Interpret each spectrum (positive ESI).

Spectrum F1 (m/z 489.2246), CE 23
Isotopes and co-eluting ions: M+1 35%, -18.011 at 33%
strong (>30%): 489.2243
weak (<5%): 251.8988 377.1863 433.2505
Ion formula probably C28H34NaO6+. tR 19.1 min.

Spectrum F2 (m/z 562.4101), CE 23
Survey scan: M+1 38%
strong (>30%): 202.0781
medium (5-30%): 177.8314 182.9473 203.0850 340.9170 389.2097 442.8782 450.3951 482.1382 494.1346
Candidate ion formulas, none certain: C33H56NO6+ (score 0.24, explains 37%). tR 20.5 min.

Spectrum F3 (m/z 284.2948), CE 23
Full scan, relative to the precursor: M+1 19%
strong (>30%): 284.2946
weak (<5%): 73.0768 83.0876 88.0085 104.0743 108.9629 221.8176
Ion formula probably C18H38NO+. tR 22.5 min.

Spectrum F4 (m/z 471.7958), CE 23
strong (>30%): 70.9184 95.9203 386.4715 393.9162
Reads as inorganic or metal-containing ion. The spectrum may be mixed. tR 22.6 min.

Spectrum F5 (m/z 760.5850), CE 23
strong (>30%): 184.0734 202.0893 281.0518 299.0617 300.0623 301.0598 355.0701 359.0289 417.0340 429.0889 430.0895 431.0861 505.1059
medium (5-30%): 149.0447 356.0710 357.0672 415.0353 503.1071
No annotation. tR 22.7 min.

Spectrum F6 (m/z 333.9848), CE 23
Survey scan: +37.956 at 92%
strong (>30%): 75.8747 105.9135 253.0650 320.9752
Reads as inorganic or metal-containing ion. tR 24.5 min.

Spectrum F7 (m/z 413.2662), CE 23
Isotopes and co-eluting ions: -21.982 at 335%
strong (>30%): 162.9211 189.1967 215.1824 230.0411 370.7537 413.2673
Ion formula probably C24H38NaO4+. Much of the strong signal is not assigned to this ion. tR 25.0 min.

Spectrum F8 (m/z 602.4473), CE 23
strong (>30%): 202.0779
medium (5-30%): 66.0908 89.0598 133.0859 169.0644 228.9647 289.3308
No confident match or formula. tR 26.5 min.

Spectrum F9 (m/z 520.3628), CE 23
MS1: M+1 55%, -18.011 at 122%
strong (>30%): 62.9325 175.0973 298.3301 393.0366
Ion formula probably C30H50NO6+. tR 26.5 min.

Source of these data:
Organism: Homo sapiens
Acquired on: Thermo Orbitrap Exploris 240
Study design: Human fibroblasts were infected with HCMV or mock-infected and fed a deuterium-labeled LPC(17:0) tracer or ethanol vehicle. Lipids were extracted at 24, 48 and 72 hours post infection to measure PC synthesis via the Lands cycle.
Run details: material: cultured fibroblast cells; time: 48 hours post infection; treatment: HCMV infection (TB40/E-GFP); strain: HFF-hTERT fibroblasts
Dataset: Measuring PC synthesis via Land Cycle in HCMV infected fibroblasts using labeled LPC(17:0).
